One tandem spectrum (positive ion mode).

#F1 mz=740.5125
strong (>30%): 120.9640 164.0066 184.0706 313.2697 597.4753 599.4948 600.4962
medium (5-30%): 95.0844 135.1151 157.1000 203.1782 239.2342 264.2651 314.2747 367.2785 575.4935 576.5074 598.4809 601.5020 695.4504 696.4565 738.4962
Best ion formula, uncertain: C41H73NO8P+. What was isolated is the M+2 isotope of that ion. It comes off at 719 s.

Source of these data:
Organism or sample type: Homo sapiens
Acquired on: maXis
Material: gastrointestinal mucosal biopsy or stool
Method: organic extract, maXis
Title: Human dataset
Accession: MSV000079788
